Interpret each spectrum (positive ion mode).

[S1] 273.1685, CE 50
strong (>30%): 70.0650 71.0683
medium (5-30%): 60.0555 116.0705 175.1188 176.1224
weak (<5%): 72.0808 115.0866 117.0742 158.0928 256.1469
Fragments with one fitting formula: 70.0650 C4H8N+. Possible markers: 70.0650 (proline immonium). The spectrum may be mixed. Eluted at 755 s.

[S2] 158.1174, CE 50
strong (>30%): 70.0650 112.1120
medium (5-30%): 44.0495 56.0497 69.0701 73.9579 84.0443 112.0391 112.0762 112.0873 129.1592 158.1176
Likely formula C8H15NO2 ([M+H]+, ion C8H16NO2+). Eluted at 752 s.
Assigned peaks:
- 44.0495 C2H6N+ loss of C6H10O2
- 56.0497 C3H6N+ loss of C5H10O2
- 69.0701 C5H9+ loss of C3H7NO2
- 70.0650 C4H8N+ loss of C4H8O2
- 84.0443 C4H6NO+ loss of C4H10O
- 112.0762 C6H10NO+ loss of C2H6O
- 112.1120 C7H14N+ loss of CH2O2
- 158.1176 precursor
Structure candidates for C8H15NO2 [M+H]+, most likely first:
- 2-(ethenylamino)-4-methylpentanoic acid, C=CNC(CC(C)C)C(=O)O (18%)
- 2-methyl-4-(2-methylpropyl)-1,3-oxazolidin-5-one, CC(C)CC1NC(C)OC1=O (9%)
- 2-(pentylideneamino)propanoic acid, CCCCC=NC(C)C(=O)O (6%)
- C=CNC(C(=O)O)C(C)CC (in silico) (5%)
- none of these (62%)

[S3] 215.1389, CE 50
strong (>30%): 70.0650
[M+H]+ of C10H18N2O3; probably H-Pro-Val-OH, CC(C)C(NC(=O)C1CCCN1)C(=O)O or a near isomer. Eluted at 754 s.
Assigned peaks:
- 70.0650 C4H8N+ loss of C6H11NO3
Structure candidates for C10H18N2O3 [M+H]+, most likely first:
- H-Pro-Val-OH, CC(C)C(NC(=O)C1CCCN1)C(=O)O (78%)
- none of these (22%)

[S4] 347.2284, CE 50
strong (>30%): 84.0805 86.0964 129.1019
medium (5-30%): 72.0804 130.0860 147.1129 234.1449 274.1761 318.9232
Tentatively isoleucylseryllysine, CCC(C)C(N)C(=O)NC(CO)C(=O)NC(CCCCN)C(=O)O or a related isomer (C15H30N4O5, [M+H]+). Eluted at 753 s.
Assigned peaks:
- 72.0804 C4H10N+
- 84.0805 C5H10N+
- 86.0964 C5H12N+
- 129.1019 C6H13N2O+
- 130.0860 C6H12NO2+
- 147.1129 C6H15N2O2+
- 234.1449 C9H20N3O4+ loss of C6H11NO
- 274.1761 C12H24N3O4+ loss of C3H7NO
Structure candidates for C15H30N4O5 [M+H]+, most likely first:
- isoleucylseryllysine, CCC(C)C(N)C(=O)NC(CO)C(=O)NC(CCCCN)C(=O)O (23%)
- Leu-Ser-Lys, CC(C)CC(N)C(=O)NC(CO)C(=O)NC(CCCCN)C(=O)O (3%)
- none of these (74%)

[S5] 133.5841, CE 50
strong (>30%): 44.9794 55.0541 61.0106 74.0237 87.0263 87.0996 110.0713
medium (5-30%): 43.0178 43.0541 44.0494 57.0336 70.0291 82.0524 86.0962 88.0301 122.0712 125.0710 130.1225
No confident match or formula. The spectrum may be mixed. Eluted at 751 s.

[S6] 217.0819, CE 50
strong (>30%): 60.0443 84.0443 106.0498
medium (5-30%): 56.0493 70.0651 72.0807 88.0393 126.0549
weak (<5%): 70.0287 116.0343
Tentatively O=C1CCC(C(=O)NC(CO)C(=O)O)N1 or a related isomer (C8H12N2O5, [M+H]+). Eluted at 752 s.
Assigned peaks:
- 56.0493 C3H6N+ loss of C5H7NO5
- 60.0443 C2H6NO+ loss of C6H7NO4
- 70.0287 C3H4NO+ loss of C5H9NO4
- 70.0651 C4H8N+ loss of C4H5NO5
- 72.0807 C4H10N+ loss of C4H3NO5
- 84.0443 C4H6NO+ loss of C4H7NO4
- 88.0393 C3H6NO2+ loss of C5H7NO3
- 106.0498 C3H8NO3+ loss of C5H5NO2
- 116.0343 C4H6NO3+ loss of C4H7NO2
- 126.0549 C6H8NO2+ loss of C2H5NO3
Structure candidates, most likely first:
- O=C1CCC(C(=O)NC(CO)C(=O)O)N1 as [M+H]+ (46%)
- H-glu-ser-oh, NC(CCC(=O)O)C(=O)NC(CO)C(=O)O as [M+H-H2O]+ (9%)
- none of these (45%)

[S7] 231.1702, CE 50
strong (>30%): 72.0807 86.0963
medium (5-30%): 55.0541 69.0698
Tentatively ValylIsoleucine, CCC(C)C(NC(=O)C(N)C(C)C)C(=O)O or a related isomer (C11H22N2O3, [M+H]+). Eluted at 752 s.
Assigned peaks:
- 55.0541 C4H7+ loss of C7H16N2O3
- 69.0698 C5H9+ loss of C6H14N2O3
- 72.0807 C4H10N+ loss of C7H13NO3
- 86.0963 C5H12N+ loss of C6H11NO3

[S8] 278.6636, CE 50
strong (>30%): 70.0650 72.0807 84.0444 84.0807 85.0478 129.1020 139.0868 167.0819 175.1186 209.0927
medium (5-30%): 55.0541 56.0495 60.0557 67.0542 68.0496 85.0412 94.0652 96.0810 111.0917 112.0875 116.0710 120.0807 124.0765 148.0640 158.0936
Fragments with one fitting formula: 72.0807 C4H10N+, 70.0650 C4H8N+, 68.0496 C4H6N+, 67.0542 C5H7+, 56.0495 C3H6N+, 55.0541 C4H7+. Possible markers: 70.0650 (proline immonium). Eluted at 752 s.

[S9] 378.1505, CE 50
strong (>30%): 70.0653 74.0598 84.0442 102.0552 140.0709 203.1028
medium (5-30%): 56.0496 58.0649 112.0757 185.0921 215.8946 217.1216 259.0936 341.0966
Tentatively Thr-Glu-Glu, CC(O)C(N)C(=O)NC(CCC(=O)O)C(=O)NC(CCC(=O)O)C(=O)O or a related isomer (C14H23N3O9, [M+H]+). Eluted at 755 s.
Assigned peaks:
- 56.0496 C3H6N+
- 58.0649 C3H8N+
- 70.0653 C4H8N+
- 74.0598 C3H8NO+
- 84.0442 C4H6NO+
- 102.0552 C4H8NO2+
- 112.0757 C6H10NO+
- 140.0709 C7H10NO2+
- 185.0921 C8H13N2O3+ loss of C6H11NO6
- 203.1028 C8H15N2O4+ loss of C6H9NO5
- 217.1216 C12H15N3O+•
Structure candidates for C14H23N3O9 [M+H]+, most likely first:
- Thr-Glu-Glu, CC(O)C(N)C(=O)NC(CCC(=O)O)C(=O)NC(CCC(=O)O)C(=O)O (51%)
- none of these (49%)

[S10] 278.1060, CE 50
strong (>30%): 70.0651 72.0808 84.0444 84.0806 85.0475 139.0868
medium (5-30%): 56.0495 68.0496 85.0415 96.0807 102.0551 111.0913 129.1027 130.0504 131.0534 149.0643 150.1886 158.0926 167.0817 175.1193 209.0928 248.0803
Likely .gamma.-Glutamyl-L-glutamic Acid, NC(CCC(=O)NC(CCC(=O)O)C(=O)O)C(=O)O (C10H16N2O7, [M+H]+). The selected precursor is its M+1 isotope peak. Eluted at 750 s.

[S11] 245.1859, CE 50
strong (>30%): 70.0650 72.0807 84.0807 86.0963 130.0862
medium (5-30%): 55.0541 69.0701 71.0683 85.0839 129.1020 147.1129
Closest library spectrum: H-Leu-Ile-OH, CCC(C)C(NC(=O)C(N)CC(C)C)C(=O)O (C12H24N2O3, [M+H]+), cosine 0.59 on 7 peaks; too weak to name it. Fragments with one fitting formula: 147.1129 C6H15N2O2+, 130.0862 C6H12NO2+, 129.1020 C6H13N2O+, 86.0963 C5H12N+, 84.0807 C5H10N+, 72.0807 C4H10N+, 70.0650 C4H8N+, 69.0701 C5H9+, 55.0541 C4H7+. Possible markers: 86.0963 (leucine or isoleucine immonium), 84.0807 (lysine or pipecolate immonium), 70.0650 (proline immonium). The spectrum may be mixed. Eluted at 750 s.

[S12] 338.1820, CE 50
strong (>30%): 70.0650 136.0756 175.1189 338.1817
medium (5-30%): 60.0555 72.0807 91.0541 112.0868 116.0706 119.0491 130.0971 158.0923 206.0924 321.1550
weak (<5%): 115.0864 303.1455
[M+H]+ of C15H23N5O4; probably Kyotorphin, N=C(N)NCCCC(NC(=O)C(N)Cc1ccc(O)cc1)C(=O)O or a near isomer. Class: Carboxylic acids and derivatives. Eluted at 752 s.
Assigned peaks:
- 70.0650 C4H8N+
- 72.0807 C4H10N+
- 91.0541 C7H7+
- 112.0868 C5H10N3+
- 115.0864 C5H11N2O+
- 116.0706 C5H10NO2+
- 119.0491 C8H7O+
- 130.0971 C5H12N3O+
- 136.0756 C8H10NO+
- 158.0923 C6H12N3O2+ loss of C9H12N2O2
- 175.1189 C6H15N4O2+ loss of C9H9NO2
- 206.0924 C10H12N3O2+ loss of C5H12N2O2
- 303.1455 C15H19N4O3+ loss of H2O + NH3
- 321.1550 C15H21N4O4+ loss of NH3
- 338.1817 precursor
Structure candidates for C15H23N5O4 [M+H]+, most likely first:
- Kyotorphin, N=C(N)NCCCC(NC(=O)C(N)Cc1ccc(O)cc1)C(=O)O (82%)
- none of these (18%)

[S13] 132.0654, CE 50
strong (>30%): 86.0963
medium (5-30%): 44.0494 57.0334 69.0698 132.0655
The ion is C5H10NO3+. Some main peaks are unassigned, so the spectrum may be mixed. The spectrum may be mixed. Eluted at 752 s.

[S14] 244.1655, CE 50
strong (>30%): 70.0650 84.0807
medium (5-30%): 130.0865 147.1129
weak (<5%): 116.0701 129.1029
Tentatively Lysylproline, NCCCCC(N)C(=O)N1CCCC1C(=O)O or a related isomer (C11H21N3O3, [M+H]+). Class: Carboxylic acids and derivatives. Eluted at 754 s.
Assigned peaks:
- 70.0650 C4H8N+ loss of C7H14N2O3
- 84.0807 C5H10N+ loss of C6H12N2O3
- 116.0701 C5H10NO2+ loss of C6H12N2O
- 129.1029 C6H13N2O+ loss of C5H9NO2
- 130.0865 C6H12NO2+ loss of C5H10N2O
- 147.1129 C6H15N2O2+ loss of C5H7NO
Structure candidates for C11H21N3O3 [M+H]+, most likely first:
- Lysylproline, NCCCCC(N)C(=O)N1CCCC1C(=O)O (17%)
- prolyllysine, NCCCCC(NC(=O)C1CCCN1)C(=O)O (14%)
- none of these (69%)

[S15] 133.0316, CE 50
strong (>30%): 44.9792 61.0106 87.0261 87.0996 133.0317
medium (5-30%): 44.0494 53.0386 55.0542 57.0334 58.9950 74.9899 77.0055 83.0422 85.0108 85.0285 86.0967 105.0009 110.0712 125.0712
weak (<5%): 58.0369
Precursor loses CH2O2 to 87.0261. Fragments with one fitting formula: 85.0285 C4H5O2+, 57.0334 C3H5O+, 55.0542 C4H7+, 53.0386 C4H5+. The spectrum may be mixed. Eluted at 753 s.

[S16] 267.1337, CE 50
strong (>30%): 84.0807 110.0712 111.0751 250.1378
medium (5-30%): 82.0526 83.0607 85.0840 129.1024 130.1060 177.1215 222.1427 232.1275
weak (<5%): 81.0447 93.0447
Ion formula probably C13H19N2O4+. The call may need more than this one scan. The spectrum may be mixed. Eluted at 751 s.

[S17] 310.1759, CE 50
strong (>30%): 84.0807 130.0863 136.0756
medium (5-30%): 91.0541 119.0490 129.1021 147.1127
[M+H]+ of C15H23N3O4; probably tyrosyllysine, NCCCCC(NC(=O)C(N)Cc1ccc(O)cc1)C(=O)O or a near isomer. Eluted at 752 s.
Assigned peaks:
- 84.0807 C5H10N+
- 91.0541 C7H7+
- 119.0490 C8H7O+ loss of C7H17N3O3
- 129.1021 C6H13N2O+ loss of C9H11NO3
- 130.0863 C6H12NO2+ loss of C9H12N2O2
- 136.0756 C8H10NO+ loss of C7H14N2O3
- 147.1127 C6H15N2O2+ loss of C9H9NO2
Structure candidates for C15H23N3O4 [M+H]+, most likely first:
- tyrosyllysine, NCCCCC(NC(=O)C(N)Cc1ccc(O)cc1)C(=O)O (73%)
- none of these (27%)

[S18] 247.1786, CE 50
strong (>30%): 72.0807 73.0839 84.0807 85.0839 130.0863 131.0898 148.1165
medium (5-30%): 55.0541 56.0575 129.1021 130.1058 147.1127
Fragments with one fitting formula: 129.1021 C6H13N2O+, 84.0807 C5H10N+, 72.0807 C4H10N+, 55.0541 C4H7+. Possible markers: 84.0807 (lysine or pipecolate immonium). The spectrum may be mixed. Eluted at 751 s.

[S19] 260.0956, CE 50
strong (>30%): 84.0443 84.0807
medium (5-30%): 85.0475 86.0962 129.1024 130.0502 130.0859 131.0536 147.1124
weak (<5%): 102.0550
The ion is C10H15N2O6+. The selected precursor is its M+1 isotope peak. The spectrum may be mixed. Eluted at 750 s.

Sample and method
Organism or sample type: Escherichia coli
Mass spectrometer: Thermo Orbitrap Exploris 240
Material: culture supernatant
Strain: clinical isolate
Time: 0 h
Treatment: untreated growth control
Dataset: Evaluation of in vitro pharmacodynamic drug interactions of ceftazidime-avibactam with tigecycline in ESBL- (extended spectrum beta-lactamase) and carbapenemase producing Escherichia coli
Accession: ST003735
